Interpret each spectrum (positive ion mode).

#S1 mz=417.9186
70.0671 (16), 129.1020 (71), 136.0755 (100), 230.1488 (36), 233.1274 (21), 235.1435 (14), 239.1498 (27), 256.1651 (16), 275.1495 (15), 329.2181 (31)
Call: Not annotated. Observed at 4.0 min.

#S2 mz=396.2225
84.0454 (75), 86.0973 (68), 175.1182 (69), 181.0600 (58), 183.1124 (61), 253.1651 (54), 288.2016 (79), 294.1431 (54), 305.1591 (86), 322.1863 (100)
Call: Neutral losses: C3H9NO2 to 305.1591. By mass alone: 86.0973 C5H12N+, 84.0454 C4H6NO+. Observed at 4.0 min.

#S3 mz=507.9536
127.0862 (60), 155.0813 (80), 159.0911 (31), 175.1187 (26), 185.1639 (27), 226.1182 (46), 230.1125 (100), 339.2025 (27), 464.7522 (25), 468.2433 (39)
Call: No confident match or formula. Observed at 4.1 min.

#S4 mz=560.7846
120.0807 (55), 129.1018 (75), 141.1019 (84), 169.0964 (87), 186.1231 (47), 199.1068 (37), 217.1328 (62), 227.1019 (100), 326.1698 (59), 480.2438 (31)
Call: By mass alone: 120.0807 C8H10N+. Observed at 4.1 min.

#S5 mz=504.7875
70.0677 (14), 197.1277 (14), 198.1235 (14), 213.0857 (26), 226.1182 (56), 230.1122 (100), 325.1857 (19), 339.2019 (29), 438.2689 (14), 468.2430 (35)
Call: Unassigned. Observed at 4.1 min.

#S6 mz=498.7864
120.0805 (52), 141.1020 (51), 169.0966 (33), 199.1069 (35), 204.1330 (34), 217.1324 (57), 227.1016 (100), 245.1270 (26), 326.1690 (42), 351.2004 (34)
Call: By mass alone: 120.0805 C8H10N+. Observed at 4.1 min.

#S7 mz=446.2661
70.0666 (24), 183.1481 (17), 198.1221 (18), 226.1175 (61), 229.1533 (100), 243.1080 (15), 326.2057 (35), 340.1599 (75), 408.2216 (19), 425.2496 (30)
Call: No confident match or formula. Observed at 4.1 min.

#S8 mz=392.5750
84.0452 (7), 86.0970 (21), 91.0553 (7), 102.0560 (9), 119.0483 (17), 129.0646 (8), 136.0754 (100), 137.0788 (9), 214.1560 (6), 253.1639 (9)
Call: By mass alone: 102.0560 C4H8NO2+, 91.0553 C7H7+, 86.0970 C5H12N+, 84.0452 C4H6NO+. Observed at 4.1 min.

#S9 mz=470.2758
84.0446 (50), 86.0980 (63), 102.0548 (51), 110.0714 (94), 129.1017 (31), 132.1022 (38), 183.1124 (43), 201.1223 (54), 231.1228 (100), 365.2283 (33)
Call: By mass alone: 110.0714 C5H8N3+, 102.0548 C4H8NO2+, 84.0446 C4H6NO+. Observed at 4.1 min.

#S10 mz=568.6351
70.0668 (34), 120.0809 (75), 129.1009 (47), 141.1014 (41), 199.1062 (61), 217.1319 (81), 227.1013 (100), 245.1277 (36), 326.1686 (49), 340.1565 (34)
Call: By mass alone: 120.0809 C8H10N+. Observed at 4.1 min.

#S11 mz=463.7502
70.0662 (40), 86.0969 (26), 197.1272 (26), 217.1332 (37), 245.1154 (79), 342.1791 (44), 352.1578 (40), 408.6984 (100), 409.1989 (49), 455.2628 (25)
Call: By mass alone: 86.0969 C5H12N+, 70.0662 C4H8N+. Observed at 4.1 min.

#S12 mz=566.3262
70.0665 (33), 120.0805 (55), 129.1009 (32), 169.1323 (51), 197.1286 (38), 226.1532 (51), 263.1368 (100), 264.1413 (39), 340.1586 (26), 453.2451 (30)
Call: By mass alone: 120.0805 C8H10N+. Observed at 4.2 min.

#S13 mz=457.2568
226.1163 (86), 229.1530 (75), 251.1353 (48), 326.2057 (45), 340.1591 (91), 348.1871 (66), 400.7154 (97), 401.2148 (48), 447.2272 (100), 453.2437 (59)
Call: Unknown. Observed at 4.2 min.

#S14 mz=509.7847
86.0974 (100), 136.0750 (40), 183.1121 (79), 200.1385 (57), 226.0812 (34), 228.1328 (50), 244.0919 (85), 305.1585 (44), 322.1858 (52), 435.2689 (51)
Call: By mass alone: 86.0974 C5H12N+. Observed at 4.2 min.

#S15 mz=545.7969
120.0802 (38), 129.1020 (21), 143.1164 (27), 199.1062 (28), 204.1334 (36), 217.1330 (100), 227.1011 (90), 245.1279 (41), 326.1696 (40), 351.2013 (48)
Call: Not annotated. Observed at 4.2 min.

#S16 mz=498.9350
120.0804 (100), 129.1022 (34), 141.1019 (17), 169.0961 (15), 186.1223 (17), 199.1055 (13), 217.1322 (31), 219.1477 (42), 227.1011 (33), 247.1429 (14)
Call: By mass alone: 120.0804 C8H10N+. Observed at 4.3 min.

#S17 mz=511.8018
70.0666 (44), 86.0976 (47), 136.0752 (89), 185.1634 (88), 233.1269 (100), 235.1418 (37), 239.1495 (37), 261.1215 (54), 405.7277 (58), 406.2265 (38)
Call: By mass alone: 86.0976 C5H12N+. Observed at 4.3 min.

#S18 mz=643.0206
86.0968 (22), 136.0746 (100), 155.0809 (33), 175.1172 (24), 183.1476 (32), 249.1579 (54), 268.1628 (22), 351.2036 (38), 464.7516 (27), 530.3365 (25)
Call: By mass alone: 86.0968 C5H12N+. Observed at 4.3 min.

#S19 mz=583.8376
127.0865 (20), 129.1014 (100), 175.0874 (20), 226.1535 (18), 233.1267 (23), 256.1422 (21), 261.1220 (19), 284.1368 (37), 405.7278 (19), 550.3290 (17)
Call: Unknown. Observed at 4.3 min.

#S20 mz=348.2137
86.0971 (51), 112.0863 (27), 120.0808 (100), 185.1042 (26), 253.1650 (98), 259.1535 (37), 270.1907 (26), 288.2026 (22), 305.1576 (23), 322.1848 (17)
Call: By mass alone: 120.0808 C8H10N+, 86.0971 C5H12N+. Candidate ion formulas, none certain: C15H30N3O6+ 0.10. Observed at 4.3 min.

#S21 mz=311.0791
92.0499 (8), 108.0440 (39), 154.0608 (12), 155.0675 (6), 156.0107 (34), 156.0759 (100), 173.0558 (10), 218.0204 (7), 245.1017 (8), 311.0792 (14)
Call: By mass alone: 173.0558 C6H9N2O4+, 154.0608 C6H8N3O2+, 92.0499 C6H6N+. Observed at 4.4 min.

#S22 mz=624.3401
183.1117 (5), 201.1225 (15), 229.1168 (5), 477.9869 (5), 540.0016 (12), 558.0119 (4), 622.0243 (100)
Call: Best ion formula, uncertain: C32H50NO11+. This spectrum alone may not be enough to confirm it. Some main peaks are unassigned, so the spectrum may be mixed. Observed at 4.4 min.

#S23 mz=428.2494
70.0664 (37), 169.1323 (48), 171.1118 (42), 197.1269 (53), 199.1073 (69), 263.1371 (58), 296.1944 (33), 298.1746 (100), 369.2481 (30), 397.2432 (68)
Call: Unknown. Observed at 4.4 min.

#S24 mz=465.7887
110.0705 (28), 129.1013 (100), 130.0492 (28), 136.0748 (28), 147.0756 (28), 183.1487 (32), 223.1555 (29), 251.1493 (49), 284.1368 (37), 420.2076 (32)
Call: Unassigned. Observed at 4.4 min.

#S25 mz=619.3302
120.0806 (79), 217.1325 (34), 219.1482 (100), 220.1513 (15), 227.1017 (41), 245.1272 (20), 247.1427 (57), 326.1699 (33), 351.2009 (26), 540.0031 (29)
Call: Best ion formula, uncertain: C33H43N6O6+. Estimated probability 0.69. Observed at 4.5 min.
Peaks: 120.0806 C8H10N+; 227.1017 C8H13N5O3+•; 326.1699 C13H22N6O4+•; 351.2009 C12H27N6O6+

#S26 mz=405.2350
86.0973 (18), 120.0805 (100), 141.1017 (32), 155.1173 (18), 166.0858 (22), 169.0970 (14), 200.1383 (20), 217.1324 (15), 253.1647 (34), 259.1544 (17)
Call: By mass alone: 120.0805 C8H10N+, 86.0973 C5H12N+. Observed at 4.5 min.

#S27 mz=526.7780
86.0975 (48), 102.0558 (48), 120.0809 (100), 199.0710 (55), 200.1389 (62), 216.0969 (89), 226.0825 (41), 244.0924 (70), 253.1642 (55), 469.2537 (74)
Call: By mass alone: 120.0809 C8H10N+, 102.0558 C4H8NO2+, 86.0975 C5H12N+. Observed at 4.6 min.

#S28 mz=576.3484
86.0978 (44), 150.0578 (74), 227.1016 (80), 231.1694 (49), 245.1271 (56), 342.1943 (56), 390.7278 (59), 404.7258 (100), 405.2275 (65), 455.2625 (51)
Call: Not annotated. Observed at 4.6 min.

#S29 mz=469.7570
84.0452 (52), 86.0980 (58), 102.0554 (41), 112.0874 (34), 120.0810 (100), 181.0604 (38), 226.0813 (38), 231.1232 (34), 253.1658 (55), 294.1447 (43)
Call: By mass alone: 120.0810 C8H10N+, 102.0554 C4H8NO2+, 84.0452 C4H6NO+. Observed at 4.6 min.

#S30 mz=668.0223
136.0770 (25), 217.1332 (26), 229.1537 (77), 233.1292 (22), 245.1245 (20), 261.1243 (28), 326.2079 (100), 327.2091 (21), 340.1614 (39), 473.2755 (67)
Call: By mass alone: 136.0770 C8H10NO+. Observed at 4.6 min.

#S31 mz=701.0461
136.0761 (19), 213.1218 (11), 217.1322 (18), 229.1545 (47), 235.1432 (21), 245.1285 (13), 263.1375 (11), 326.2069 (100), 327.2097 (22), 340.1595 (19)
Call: Unknown. Observed at 4.6 min.

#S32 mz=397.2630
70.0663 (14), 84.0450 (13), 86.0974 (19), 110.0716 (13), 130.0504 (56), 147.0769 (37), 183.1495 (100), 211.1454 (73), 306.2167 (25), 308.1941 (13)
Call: By mass alone: 147.0769 C5H11N2O3+, 130.0504 C5H8NO3+, 110.0716 C5H8N3+, 86.0974 C5H12N+, 84.0450 C4H6NO+, 70.0663 C4H8N+. Observed at 4.7 min.

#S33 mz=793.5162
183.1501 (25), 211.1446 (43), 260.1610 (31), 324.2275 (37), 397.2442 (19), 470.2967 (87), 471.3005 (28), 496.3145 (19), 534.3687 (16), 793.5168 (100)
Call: Best ion formula, uncertain: C39H69N8O9+. Estimated probability 0.59. Observed at 4.7 min.
Peaks: 183.1501 C10H19N2O+; 211.1446 C11H19N2O2+; 260.1610 C11H22N3O4+; 496.3145 C24H42N5O6+; 793.5168 precursor

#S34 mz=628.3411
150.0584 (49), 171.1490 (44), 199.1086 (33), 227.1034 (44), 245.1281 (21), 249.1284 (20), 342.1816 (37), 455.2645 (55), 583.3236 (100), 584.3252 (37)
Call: Unknown. Observed at 4.7 min.

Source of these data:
Source given for the study: food metagenome
Acquired on: maXis
Study design: Untargeted LC-MS/MS metabolomics of a plate of diverse food items from the Global FoodOmics project. Samples are different foods extracted with ethanol, with solvent blanks and standard mixes run between them.
Preparation in this study: Standard ethanol extraction of food; C18 reversed-phase UHPLC; Bruker maXis Impact qTOF, positive polarity LC-MS/MS.
Sample: method: C18 UHPLC, positive mode, maXis Impact; extract: ethanol
Project: GFOP - Food - plate25 complex mixed
Repository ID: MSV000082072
